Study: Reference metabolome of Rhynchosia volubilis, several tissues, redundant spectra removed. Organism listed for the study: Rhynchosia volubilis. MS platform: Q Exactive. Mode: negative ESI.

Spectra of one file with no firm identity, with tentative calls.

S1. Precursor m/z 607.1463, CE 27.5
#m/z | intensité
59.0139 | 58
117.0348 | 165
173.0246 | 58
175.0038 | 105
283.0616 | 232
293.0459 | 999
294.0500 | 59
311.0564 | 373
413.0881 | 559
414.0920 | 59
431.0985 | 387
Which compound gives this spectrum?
[M-H]- of C31H28O13; best candidate, uncertain: COc1cc(C=CC(=O)OC2C(c3c(O)cc(O)c4c(=O)cc(-c5ccc(O)cc5)oc34)OC(CO)C(O)C2O)ccc1O. Class: Flavonoids.
Assigned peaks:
- 431.0985 C21H19O10-
- 413.0881 C21H17O9-
- 311.0564 C17H11O6-
- 293.0459 C17H9O5-
- 283.0616 C16H11O5-
- 117.0348 C8H5O-
- 59.0139 C2H3O2-
Possible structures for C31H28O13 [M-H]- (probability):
- COc1cc(C=CC(=O)OC2C(c3c(O)cc(O)c4c(=O)cc(-c5ccc(O)cc5)oc34)OC(CO)C(O)C2O)ccc1O, p=65%
- Vitexin 2''-O-(E)-ferulate, COc1cc(C=CC(=O)OC2C(c3c(O)cc4oc(-c5ccc(O)cc5)cc(=O)c4c3O)OC(CO)C(O)C2O)ccc1O, p=3%
- none of these, p=32%

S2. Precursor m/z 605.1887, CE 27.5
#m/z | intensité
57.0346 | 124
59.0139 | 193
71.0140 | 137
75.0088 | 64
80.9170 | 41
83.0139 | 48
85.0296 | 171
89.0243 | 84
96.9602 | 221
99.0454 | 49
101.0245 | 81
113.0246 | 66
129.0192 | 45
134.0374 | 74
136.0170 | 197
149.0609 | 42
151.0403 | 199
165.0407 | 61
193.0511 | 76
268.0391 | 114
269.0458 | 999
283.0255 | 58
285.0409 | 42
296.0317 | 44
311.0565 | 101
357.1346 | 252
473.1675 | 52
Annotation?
Ion formula probably C29H33O14-.
Assigned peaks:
- 473.1675 C21H29O12-
- 357.1346 C20H21O6-
- 311.0565 C17H11O6-
- 285.0409 C15H9O6-
- 269.0458 C15H9O5-
- 268.0391 C15H8O5-•
- 193.0511 C10H9O4-
- 165.0407 C5H9O6-
- 151.0403 C8H7O3-
- 149.0609 C9H9O2-
- 136.0170 C7H4O3-•
- 129.0192 C5H5O4-
- 113.0246 C5H5O3-
- 101.0245 C4H5O3-
- 99.0454 C5H7O2-
- 89.0243 C3H5O3-
- 85.0296 C4H5O2-
- 83.0139 C4H3O2-
- 75.0088 C2H3O3-
- 71.0140 C3H3O2-
- 59.0139 C2H3O2-
- 57.0346 C3H5O-

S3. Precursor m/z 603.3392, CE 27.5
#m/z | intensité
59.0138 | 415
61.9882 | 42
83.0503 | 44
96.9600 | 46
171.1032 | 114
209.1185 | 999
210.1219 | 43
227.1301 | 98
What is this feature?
Small ions: 171.1032 C9H15O3-, 59.0138 C2H3O2-.
